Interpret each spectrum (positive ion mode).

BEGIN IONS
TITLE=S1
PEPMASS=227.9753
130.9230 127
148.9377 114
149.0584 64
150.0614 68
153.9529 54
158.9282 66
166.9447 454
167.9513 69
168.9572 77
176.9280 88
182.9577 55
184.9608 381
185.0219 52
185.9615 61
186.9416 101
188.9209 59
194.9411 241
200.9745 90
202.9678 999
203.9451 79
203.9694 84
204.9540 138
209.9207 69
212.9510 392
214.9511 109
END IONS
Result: Reads as inorganic or metal-containing ion. Confidence 0.80. Retention time: 5.8 min.

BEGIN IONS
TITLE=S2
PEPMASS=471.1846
140.0686 40
152.0810 34
153.0575 33
159.9066 31
160.0460 37
185.0444 52 C8H9O5+
189.0574 29
189.0948 42
218.9845 34
225.0869 42
228.1306 32
232.0734 37
233.0679 29 C9H13O7+
234.0861 310
235.0977 53 C13H15O4+
237.0683 29
243.1000 32
253.1008 45
253.1329 36
259.0767 113
267.1048 51 C10H19O8+
277.1122 85
283.1513 31
286.8911 34
287.0483 32
309.1320 40 C14H22NaO6+ (C6H10O5 lost)
312.9091 29
379.1174 41 C13H24NaO11+ (C7H8 lost)
395.1387 31
425.1342 30
426.2214 49
440.1654 57
441.1644 78
457.0731 40
469.1641 49
471.1841 999 C20H32NaO11+ (precursor)
END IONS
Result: Ion C20H32NaO11+, likely [M+Na]+ of C20H32O11; structure open. This scan alone may not settle the call. Confidence 0.91. Retention time: 8.3 min.
Structure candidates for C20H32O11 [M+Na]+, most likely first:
  COc1cc(CCCO)cc(OC)c1OC(CO)COC1OC(CO)C(O)C(O)C1O (in silico) 0.15
  COc1cc(OC(CO)COC2OC(CO)C(O)C(O)C2O)c(OC)cc1CCCO 0.08
  none of these 0.77

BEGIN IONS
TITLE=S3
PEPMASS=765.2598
115.0542 51 C9H7+
137.0552 72
157.0458 63 C5H10NaO4+
160.9781 49
205.0823 66 C10H14NaO3+
235.9935 51
247.0960 63
263.1438 59
340.1518 55
343.0852 62
353.0837 61
382.0428 62
383.2148 128 C22H32NaO4+
385.1925 87
403.1565 50
415.1599 54
449.1829 51
449.4629 62
455.1571 56
456.8824 56
458.1029 62
463.1451 58
464.1787 51
483.1770 75
492.1090 51
532.0665 64
557.1588 78 C26H30NaO12+
572.1506 78
596.1544 50
597.9269 64
599.0552 59
603.2010 192 C28H36NaO13+ (C6H10O5 lost)
604.2084 53
622.0251 128
723.2960 53
765.2534 999 C34H46NaO18+ (precursor)
END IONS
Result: [M+Na]+ of C34H46O18; a weak lead is Eleutheroside E, COc1cc(C2OCC3C(c4cc(OC)c(OC5OC(CO)C(O)C(O)C5O)c(OC)c4)OCC23)cc(OC)c1OC1OC(CO)C(O)C(O)C1O or something close to it. Confidence 0.55. Retention time: 8.4 min.
Structure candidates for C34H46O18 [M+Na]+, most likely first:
  Eleutheroside E, COc1cc(C2OCC3C(c4cc(OC)c(OC5OC(CO)C(O)C(O)C5O)c(OC)c4)OCC23)cc(OC)c1OC1OC(CO)C(O)C(O)C1O 0.34
  none of these 0.66

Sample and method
Species named by the depositors: Colostethus panamansis
Instrument: maXis
Sample: setting: dorsal skin; extract: ethyl acetate; medium: R2A broth
Dataset: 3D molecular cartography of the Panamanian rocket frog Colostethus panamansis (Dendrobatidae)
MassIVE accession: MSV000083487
